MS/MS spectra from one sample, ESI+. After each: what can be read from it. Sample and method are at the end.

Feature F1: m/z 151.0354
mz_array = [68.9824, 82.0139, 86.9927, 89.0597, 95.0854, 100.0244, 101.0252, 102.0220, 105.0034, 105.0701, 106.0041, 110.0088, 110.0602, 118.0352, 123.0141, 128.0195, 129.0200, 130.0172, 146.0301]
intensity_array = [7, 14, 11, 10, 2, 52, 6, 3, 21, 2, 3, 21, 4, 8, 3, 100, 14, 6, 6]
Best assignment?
Probably not a sample metabolite as such: magnesium adduct ion, MgC5H7N2O2+. Observed at 5.2 min.

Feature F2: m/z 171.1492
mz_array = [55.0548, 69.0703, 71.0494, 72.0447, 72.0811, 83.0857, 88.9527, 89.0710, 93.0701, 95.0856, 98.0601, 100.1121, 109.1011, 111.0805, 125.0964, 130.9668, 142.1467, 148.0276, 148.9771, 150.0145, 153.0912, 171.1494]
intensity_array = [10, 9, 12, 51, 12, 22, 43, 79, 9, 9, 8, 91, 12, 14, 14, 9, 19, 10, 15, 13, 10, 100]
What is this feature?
Likely formula C9H18N2O ([M+H]+, ion C9H19N2O+). Observed at 5.2 min.
Peak formulas, by exact mass: 171.1494: precursor; 125.0964: C8H13O+ loss of CH6N2; 111.0805: C7H11O+ loss of C2H8N2; 109.1011: C8H13+ loss of CH6N2O; 100.1121: C6H14N+ loss of C3H5NO; 98.0601: C5H8NO+ loss of C4H11N; 95.0856: C7H11+ loss of C2H8N2O; 93.0701: C7H9+ loss of C2H10N2O; 89.0710: C3H9N2O+ loss of C6H10; 83.0857: C6H11+ loss of C3H8N2O; 72.0811: C4H10N+ loss of C5H9NO; 72.0447: C3H6NO+ loss of C6H13N; 71.0494: C4H7O+; 69.0703: C5H9+; 55.0548: C4H7+

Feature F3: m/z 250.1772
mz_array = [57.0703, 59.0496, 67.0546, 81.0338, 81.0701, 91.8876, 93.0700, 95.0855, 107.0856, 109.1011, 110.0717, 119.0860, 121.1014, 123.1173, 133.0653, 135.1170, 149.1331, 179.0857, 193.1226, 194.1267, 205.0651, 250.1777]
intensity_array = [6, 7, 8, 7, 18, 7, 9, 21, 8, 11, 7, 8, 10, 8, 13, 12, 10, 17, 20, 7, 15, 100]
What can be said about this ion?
Ion formula probably C13H25NNaO2+. This ion alone may not settle the call. Observed at 5.4 min.
Peak formulas, by exact mass: 250.1777: precursor; 149.1331: C11H17+; 135.1170: C10H15+; 123.1173: C9H15+; 121.1014: C9H13+; 119.0860: C9H11+; 109.1011: C8H13+; 107.0856: C8H11+; 95.0855: C7H11+; 93.0700: C7H9+; 81.0701: C6H9+; 81.0338: C5H5O+; 67.0546: C5H7+; 59.0496: C3H7O+; 57.0703: C4H9+

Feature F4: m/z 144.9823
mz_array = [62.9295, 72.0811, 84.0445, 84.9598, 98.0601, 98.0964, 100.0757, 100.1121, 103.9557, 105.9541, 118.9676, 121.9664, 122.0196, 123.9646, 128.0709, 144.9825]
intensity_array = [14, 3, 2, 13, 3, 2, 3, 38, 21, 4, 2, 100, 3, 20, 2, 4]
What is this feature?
Reads as inorganic or metal-containing ion. Observed at 5.2 min.

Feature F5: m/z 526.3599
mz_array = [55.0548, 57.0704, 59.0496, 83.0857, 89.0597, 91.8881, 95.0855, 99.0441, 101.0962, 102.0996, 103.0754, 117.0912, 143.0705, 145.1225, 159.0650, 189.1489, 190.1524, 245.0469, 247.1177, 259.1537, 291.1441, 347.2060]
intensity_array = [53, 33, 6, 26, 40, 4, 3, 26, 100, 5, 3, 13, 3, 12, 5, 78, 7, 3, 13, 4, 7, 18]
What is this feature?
[M+NH4]+ of C25H48O10; a weak lead is bis[2-[2-(2-butoxyethoxy)ethoxy]ethyl] pentanedioate, CCCCOCCOCCOCCOC(=O)CCCC(=O)OCCOCCOCCOCCCC or something close to it. Observed at 5.2 min.
Peak formulas, by exact mass: 247.1177: C11H19O6+; 189.1489: C10H21O3+; 159.0650: C7H11O4+; 145.1225: C8H17O2+; 117.0912: C6H13O2+; 101.0962: C6H13O+; 99.0441: C5H7O2+; 89.0597: C4H9O2+; 83.0857: C6H11+; 59.0496: C3H7O+; 57.0704: C4H9+; 55.0548: C4H7+
Candidates for C25H48O10 [M+NH4]+, with the chance of each: bis[2-[2-(2-butoxyethoxy)ethoxy]ethyl] pentanedioate, CCCCOCCOCCOCCOC(=O)CCCC(=O)OCCOCCOCCOCCCC: 34%; CCCCOCCOCCOCCOC(=O)CCC(CCOCCOCCOCCCC)C(=O)O: 3%; none of these: 63%

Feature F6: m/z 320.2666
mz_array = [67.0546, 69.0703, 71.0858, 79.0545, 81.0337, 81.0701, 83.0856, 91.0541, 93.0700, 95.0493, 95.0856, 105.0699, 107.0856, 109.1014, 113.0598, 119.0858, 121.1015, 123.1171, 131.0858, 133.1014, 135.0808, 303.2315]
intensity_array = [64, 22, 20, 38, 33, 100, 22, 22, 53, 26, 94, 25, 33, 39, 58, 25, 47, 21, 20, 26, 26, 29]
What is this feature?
Ion formula probably C21H35O2+. The selected precursor is its M+1 isotope peak. Observed at 5.1 min.

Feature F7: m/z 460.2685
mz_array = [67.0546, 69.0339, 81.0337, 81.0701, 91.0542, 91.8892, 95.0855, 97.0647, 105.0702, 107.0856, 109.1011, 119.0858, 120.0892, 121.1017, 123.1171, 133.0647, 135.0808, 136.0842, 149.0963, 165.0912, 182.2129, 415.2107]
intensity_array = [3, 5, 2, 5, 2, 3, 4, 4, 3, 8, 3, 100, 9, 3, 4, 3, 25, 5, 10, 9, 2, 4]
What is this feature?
Ion formula probably C26H38NO6+. Observed at 5.2 min.
Peak formulas, by exact mass: 165.0912: C10H13O2+; 149.0963: C10H13O+; 135.0808: C9H11O+; 119.0858: C9H11+; 107.0856: C8H11+; 97.0647: C6H9O+; 81.0701: C6H9+; 69.0339: C4H5O+

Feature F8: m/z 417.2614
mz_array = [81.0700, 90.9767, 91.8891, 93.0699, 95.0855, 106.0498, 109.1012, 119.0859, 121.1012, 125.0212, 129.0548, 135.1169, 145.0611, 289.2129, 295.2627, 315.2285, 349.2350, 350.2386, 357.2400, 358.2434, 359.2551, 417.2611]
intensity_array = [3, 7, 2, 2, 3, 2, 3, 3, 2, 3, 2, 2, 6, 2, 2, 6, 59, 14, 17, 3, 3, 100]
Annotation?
Likely formula C23H38O5 ([M+Na]+, ion C23H38NaO5+). Observed at 5.3 min.
Peak formulas, by exact mass: 417.2611: precursor; 359.2551: C21H36NaO3+ loss of C2H2O2; 357.2400: C21H34NaO3+ loss of C2H4O2; 349.2350: C19H34NaO4+ loss of C4H4O; 125.0212: C4H6NaO3+; 119.0859: C9H11+; 109.1012: C8H13+; 95.0855: C7H11+; 81.0700: C6H9+

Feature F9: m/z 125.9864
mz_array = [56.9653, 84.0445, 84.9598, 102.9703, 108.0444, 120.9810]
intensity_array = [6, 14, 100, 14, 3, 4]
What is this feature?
Probably not a sample metabolite as such: calcium adduct ion, CaC3H4NO2+. Observed at 5.4 min.

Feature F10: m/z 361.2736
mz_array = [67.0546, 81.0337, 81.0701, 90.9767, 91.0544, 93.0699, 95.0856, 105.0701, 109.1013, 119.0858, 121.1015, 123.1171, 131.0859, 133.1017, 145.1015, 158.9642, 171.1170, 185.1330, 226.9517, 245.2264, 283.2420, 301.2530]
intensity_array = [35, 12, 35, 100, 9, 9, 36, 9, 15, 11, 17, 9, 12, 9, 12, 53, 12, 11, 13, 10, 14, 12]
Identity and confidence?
The ion is C23H37O3+. Observed at 5.5 min.
Peak formulas, by exact mass: 301.2530: C21H33O+ loss of C2H4O2; 283.2420: C21H31+ loss of C2H6O3; 245.2264: C18H29+; 185.1330: C14H17+; 171.1170: C13H15+; 145.1015: C11H13+; 133.1017: C10H13+; 131.0859: C10H11+; 123.1171: C9H15+; 121.1015: C9H13+; 119.0858: C9H11+; 109.1013: C8H13+; 105.0701: C8H9+; 95.0856: C7H11+; 93.0699: C7H9+; 91.0544: C7H7+; 81.0701: C6H9+; 81.0337: C5H5O+; 67.0546: C5H7+

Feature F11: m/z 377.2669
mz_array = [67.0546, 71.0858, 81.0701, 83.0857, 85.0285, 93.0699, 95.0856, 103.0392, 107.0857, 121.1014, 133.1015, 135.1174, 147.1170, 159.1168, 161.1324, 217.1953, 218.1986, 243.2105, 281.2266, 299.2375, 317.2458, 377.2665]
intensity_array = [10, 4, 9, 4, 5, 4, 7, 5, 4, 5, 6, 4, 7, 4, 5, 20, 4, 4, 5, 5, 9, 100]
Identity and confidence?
Ion formula probably C21H38NaO4+. Observed at 5.3 min.
Peak formulas, by exact mass: 377.2665: precursor; 317.2458: C19H34NaO2+ loss of C2H4O2; 299.2375: C21H31O+ loss of H7NaO3; 281.2266: C21H29+ loss of H9NaO4; 243.2105: C18H27+; 217.1953: C16H25+; 161.1324: C12H17+; 159.1168: C12H15+; 147.1170: C11H15+; 135.1174: C10H15+; 133.1015: C10H13+; 121.1014: C9H13+; 107.0857: C8H11+; 103.0392: C4H7O3+; 95.0856: C7H11+; 93.0699: C7H9+; 85.0285: C4H5O2+; 83.0857: C6H11+; 81.0701: C6H9+; 71.0858: C5H11+; 67.0546: C5H7+

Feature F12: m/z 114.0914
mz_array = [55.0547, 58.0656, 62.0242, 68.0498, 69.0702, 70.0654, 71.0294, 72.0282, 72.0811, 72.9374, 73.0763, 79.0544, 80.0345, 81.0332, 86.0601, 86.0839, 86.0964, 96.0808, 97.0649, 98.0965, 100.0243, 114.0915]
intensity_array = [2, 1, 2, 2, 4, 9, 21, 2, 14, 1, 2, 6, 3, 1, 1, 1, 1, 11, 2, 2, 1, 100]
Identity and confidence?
Likely formula C6H11NO ([M+H]+, ion C6H12NO+). Observed at 5.4 min.
Peak formulas, by exact mass: 114.0915: precursor; 97.0649: C6H9O+ loss of NH3; 96.0808: C6H10N+ loss of H2O; 86.0964: C5H12N+ loss of CO; 86.0601: C4H8NO+ loss of C2H4; 79.0544: C6H7+ loss of H2O + NH3; 72.0811: C4H10N+ loss of C2H2O; 70.0654: C4H8N+ loss of C2H4O; 69.0702: C5H9+ loss of CH3NO; 68.0498: C4H6N+ loss of C2H6O; 58.0656: C3H8N+ loss of C3H4O; 55.0547: C4H7+ loss of C2H5NO

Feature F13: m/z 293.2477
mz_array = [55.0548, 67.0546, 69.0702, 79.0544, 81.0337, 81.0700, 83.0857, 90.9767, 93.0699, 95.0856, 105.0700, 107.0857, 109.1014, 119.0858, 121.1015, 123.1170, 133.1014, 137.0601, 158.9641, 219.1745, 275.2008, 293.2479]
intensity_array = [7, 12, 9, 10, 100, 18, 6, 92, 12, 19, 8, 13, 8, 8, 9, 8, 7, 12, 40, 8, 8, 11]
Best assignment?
Ion formula probably C19H33O2+. The call may need more than this one scan. Observed at 5.3 min.
Peak formulas, by exact mass: 293.2479: precursor; 219.1745: C15H23O+ loss of C4H10O; 137.0601: C8H9O2+; 133.1014: C10H13+; 123.1170: C9H15+; 121.1015: C9H13+; 119.0858: C9H11+; 109.1014: C8H13+; 107.0857: C8H11+; 105.0700: C8H9+; 95.0856: C7H11+; 93.0699: C7H9+; 83.0857: C6H11+; 81.0700: C6H9+; 81.0337: C5H5O+; 79.0544: C6H7+; 69.0702: C5H9+; 67.0546: C5H7+; 55.0548: C4H7+

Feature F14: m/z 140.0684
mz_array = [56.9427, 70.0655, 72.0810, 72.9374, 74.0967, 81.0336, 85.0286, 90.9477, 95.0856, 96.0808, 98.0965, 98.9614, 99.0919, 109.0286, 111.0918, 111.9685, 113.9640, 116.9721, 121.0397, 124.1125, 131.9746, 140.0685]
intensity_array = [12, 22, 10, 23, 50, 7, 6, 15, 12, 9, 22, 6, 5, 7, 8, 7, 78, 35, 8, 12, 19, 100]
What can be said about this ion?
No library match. Formula: undetermined. Low-mass fragments fit 72.0810 C4H10N+, 70.0655 C4H8N+. Possible markers: 70.0655 (proline immonium). Observed at 5.1 min.

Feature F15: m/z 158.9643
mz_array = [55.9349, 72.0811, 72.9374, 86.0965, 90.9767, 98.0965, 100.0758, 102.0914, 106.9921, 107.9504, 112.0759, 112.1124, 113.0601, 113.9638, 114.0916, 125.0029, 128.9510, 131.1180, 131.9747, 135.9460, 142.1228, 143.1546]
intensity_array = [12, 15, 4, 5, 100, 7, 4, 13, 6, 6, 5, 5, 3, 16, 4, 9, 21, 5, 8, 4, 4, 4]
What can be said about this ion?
Reads as inorganic or metal-containing ion. Observed at 5.5 min.

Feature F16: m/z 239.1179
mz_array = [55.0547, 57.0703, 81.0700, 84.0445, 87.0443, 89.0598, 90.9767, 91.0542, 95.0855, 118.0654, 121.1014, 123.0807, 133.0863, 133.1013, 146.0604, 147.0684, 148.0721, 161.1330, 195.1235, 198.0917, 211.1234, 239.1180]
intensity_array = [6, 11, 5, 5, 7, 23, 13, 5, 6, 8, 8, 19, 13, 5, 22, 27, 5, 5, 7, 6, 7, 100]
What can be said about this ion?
Likely formula C15H14N2O ([M+H]+, ion C15H15N2O+). A better scan would help confirm this. Observed at 5.4 min.
Peak formulas, by exact mass: 239.1180: precursor; 211.1234: C14H15N2+ loss of CO; 198.0917: C13H12NO+ loss of C2H3N; 147.0684: C9H9NO+•; 146.0604: C9H8NO+ loss of C6H7N; 123.0807: C8H11O+; 118.0654: C8H8N+; 95.0855: C7H11+; 91.0542: C7H7+; 84.0445: C4H6NO+; 81.0700: C6H9+; 57.0703: C4H9+; 55.0547: C4H7+

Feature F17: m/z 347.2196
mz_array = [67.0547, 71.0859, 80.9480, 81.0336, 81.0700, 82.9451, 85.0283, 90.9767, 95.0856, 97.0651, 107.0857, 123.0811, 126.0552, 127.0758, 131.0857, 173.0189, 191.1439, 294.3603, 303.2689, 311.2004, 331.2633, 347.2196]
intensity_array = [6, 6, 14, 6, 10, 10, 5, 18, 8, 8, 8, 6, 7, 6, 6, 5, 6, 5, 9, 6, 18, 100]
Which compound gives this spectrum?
Ion formula probably C19H32NaO4+. This ion alone may not settle the call. Observed at 5.2 min.

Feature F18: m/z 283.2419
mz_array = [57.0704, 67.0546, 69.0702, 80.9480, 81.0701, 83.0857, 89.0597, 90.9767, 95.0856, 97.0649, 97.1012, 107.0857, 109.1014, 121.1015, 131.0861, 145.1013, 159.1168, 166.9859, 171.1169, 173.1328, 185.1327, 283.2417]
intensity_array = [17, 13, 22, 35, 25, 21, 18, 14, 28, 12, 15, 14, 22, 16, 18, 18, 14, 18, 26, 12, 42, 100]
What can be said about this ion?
Ion formula probably C21H31+. Observed at 5.5 min.
Peak formulas, by exact mass: 283.2417: precursor; 185.1327: C14H17+ loss of C7H14; 173.1328: C13H17+; 171.1169: C13H15+; 159.1168: C12H15+; 145.1013: C11H13+; 131.0861: C10H11+; 121.1015: C9H13+; 109.1014: C8H13+; 107.0857: C8H11+; 97.1012: C7H13+; 95.0856: C7H11+; 83.0857: C6H11+; 81.0701: C6H9+; 69.0702: C5H9+; 67.0546: C5H7+; 57.0704: C4H9+

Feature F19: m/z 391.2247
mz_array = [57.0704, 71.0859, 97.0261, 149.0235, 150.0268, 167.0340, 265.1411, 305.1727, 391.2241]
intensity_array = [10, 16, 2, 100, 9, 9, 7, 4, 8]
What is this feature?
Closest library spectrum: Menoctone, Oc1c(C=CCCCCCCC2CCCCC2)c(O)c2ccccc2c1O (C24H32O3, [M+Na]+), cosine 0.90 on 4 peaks; too weak to name it. Formula: undetermined. Low-mass fragments fit 71.0859 C5H11+, 57.0704 C4H9+. Observed at 5.2 min.

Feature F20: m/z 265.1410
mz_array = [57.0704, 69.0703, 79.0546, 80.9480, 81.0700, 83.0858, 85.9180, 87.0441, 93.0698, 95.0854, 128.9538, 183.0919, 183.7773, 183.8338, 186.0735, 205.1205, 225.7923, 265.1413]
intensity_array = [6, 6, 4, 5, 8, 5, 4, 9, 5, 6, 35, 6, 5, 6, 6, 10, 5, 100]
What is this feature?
Ion formula probably C13H22NaO4+. This ion alone may not settle the call. Observed at 5.1 min.

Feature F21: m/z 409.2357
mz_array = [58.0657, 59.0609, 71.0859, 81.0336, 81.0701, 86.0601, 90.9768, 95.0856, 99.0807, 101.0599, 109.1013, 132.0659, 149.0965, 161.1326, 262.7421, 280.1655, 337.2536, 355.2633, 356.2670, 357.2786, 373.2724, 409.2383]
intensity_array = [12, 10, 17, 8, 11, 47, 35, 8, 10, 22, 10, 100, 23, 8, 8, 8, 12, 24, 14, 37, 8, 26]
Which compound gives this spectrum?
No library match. Formula: undetermined. Low-mass fragments fit 161.1326 C12H17+, 149.0965 C10H13O+, 132.0659 C5H10NO3+, 109.1013 C8H13+, 101.0599 C5H9O2+, 99.0807 C6H11O+, 95.0856 C7H11+, 86.0601 C4H8NO+, 81.0701 C6H9+, 81.0336 C5H5O+, 71.0859 C5H11+, 59.0609 C2H7N2+, 58.0657 C3H8N+. Observed at 5.1 min.

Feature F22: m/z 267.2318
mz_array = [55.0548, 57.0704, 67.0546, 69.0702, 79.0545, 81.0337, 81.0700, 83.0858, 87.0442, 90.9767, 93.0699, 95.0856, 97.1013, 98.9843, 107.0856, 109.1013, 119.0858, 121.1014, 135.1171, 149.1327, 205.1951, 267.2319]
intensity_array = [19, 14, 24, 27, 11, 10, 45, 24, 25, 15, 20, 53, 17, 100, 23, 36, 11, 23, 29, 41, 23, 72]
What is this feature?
Likely formula C17H30O2 ([M+H]+, ion C17H31O2+). Observed at 5.5 min.
Peak formulas, by exact mass: 267.2319: precursor; 205.1951: C15H25+ loss of C2H6O2; 149.1327: C11H17+; 135.1171: C10H15+; 121.1014: C9H13+; 119.0858: C9H11+; 109.1013: C8H13+; 107.0856: C8H11+; 97.1013: C7H13+; 95.0856: C7H11+; 93.0699: C7H9+; 87.0442: C4H7O2+; 83.0858: C6H11+; 81.0700: C6H9+; 81.0337: C5H5O+; 79.0545: C6H7+; 69.0702: C5H9+; 67.0546: C5H7+; 57.0704: C4H9+; 55.0548: C4H7+

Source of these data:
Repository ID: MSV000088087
